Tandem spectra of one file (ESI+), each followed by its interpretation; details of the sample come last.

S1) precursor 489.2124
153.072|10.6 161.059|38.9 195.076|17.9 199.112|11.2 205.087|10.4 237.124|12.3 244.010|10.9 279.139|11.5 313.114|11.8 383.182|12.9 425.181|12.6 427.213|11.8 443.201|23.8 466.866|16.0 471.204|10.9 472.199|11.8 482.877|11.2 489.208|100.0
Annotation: Best ion formula, uncertain: C26H33O9+. A better scan would help confirm this. Eluted at 259 s.

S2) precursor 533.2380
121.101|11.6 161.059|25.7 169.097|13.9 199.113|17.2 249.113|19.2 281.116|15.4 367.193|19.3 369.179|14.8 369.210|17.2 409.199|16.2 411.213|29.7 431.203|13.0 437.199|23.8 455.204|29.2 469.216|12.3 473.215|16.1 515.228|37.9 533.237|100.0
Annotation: Main product ions: 515.228 C28H35O9+, 455.204 C26H31O7+, 411.213 C25H31O5+, 161.059 C10H9O2+. Best ion formula, uncertain: C28H37O10+. Confidence 0.60. Eluted at 261 s.

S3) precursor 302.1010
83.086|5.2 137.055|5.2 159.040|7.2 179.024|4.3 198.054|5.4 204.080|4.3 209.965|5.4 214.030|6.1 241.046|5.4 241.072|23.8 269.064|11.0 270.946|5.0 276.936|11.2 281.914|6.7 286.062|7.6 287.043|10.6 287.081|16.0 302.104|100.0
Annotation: Ion formula C16H16NO5+; adduct and structure open. A better scan would help confirm this. Eluted at 263 s.

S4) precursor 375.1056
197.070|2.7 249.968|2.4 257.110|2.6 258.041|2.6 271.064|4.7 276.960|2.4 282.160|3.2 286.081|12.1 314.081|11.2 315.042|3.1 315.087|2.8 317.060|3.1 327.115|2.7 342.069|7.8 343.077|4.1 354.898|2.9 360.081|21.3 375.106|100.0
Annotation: Ion formula C19H19O8+; adduct and structure open. A better scan would help confirm this. Eluted at 263 s.

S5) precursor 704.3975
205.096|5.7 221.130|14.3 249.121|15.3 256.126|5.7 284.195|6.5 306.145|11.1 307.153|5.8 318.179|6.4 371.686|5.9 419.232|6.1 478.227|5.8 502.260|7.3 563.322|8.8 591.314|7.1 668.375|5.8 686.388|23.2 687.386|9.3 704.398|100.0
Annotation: C34H54N7O9+; most likely C34H53N7O9 as [M+H]+. No structure assigned. A better scan would help confirm this. Confidence 0.82. Eluted at 265 s.

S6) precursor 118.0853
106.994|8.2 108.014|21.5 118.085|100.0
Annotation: Ion formula C5H12NO2+; adduct and structure open. A better scan would help confirm this. Eluted at 271 s.

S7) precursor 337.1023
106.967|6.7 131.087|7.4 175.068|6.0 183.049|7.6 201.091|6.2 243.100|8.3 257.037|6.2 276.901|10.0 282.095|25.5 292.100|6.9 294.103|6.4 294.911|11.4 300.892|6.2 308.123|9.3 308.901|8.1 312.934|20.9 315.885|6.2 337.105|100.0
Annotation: Best ion formula, uncertain: C18H18NaO5+. Another ion of the same compound would help confirm this. Eluted at 271 s.

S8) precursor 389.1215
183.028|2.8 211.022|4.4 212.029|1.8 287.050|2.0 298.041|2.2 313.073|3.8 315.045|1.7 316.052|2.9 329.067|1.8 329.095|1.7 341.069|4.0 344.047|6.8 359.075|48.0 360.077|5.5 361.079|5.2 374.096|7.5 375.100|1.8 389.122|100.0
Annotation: C20H21O8+; most likely C20H20O8 as [M+H]+. No structure assigned. A better scan would help confirm this. Confidence 0.78. Eluted at 272 s.

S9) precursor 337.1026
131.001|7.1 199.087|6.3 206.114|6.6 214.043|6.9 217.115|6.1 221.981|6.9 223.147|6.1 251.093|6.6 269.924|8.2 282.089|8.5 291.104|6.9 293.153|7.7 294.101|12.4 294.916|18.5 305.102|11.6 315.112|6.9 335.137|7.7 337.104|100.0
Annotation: Best ion formula, uncertain: C18H18NaO5+. Another ion of the same compound would help confirm this. Eluted at 273 s.

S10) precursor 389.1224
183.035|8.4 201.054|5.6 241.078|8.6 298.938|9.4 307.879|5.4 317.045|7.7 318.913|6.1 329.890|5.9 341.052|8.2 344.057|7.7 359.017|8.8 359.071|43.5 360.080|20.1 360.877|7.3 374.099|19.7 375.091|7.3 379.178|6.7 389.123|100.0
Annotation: Ion formula C20H21O8+; adduct and structure open. A better scan would help confirm this. Eluted at 275 s.

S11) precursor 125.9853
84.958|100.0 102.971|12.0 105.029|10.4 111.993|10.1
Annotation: Reads as calcium adduct ion (CaC3H4NO2+). Confidence 0.85. Eluted at 275 s.

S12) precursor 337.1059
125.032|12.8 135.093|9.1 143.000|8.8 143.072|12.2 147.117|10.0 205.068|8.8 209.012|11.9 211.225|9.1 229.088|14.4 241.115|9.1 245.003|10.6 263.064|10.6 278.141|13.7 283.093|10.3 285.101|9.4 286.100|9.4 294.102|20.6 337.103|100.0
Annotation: Best ion formula, uncertain: C18H18NaO5+. Another ion of the same compound would help confirm this. Eluted at 276 s.

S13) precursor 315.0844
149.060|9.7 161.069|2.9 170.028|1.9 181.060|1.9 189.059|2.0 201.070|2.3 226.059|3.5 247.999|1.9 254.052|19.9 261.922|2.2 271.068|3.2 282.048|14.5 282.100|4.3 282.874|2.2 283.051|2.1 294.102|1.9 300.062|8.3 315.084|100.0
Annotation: Peaks explained: 201.070 C16H9+, 149.060 C9H9O2+. Best ion formula, uncertain: C17H15O6+. Eluted at 285 s.

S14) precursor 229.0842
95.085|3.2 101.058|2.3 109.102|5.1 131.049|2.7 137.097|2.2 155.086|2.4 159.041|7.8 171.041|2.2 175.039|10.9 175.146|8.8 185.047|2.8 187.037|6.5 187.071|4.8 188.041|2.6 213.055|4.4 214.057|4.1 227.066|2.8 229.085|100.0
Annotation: Fragment formulas: 213.055 C13H9O3+, 175.039 C10H7O3+. Best ion formula, uncertain: C14H13O3+. Eluted at 290 s.

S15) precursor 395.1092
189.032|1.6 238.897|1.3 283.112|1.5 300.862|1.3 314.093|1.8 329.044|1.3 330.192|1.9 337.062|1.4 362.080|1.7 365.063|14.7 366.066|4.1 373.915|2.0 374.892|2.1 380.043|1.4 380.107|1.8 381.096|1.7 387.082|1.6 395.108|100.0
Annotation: Best ion formula, uncertain: C20H20NaO7+. Confidence 0.88. Eluted at 291 s.

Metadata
Species: Citrus sinensis
Acquired on: maXis 4G
Preparation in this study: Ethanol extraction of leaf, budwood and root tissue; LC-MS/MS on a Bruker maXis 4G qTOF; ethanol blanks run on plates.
Genotype: rootstock Cleopatra Mandarin
Extract: ethanol
Setting: orchard grove
Material: Budwood
Disease rating: 3
Strain: Temple scion
Title: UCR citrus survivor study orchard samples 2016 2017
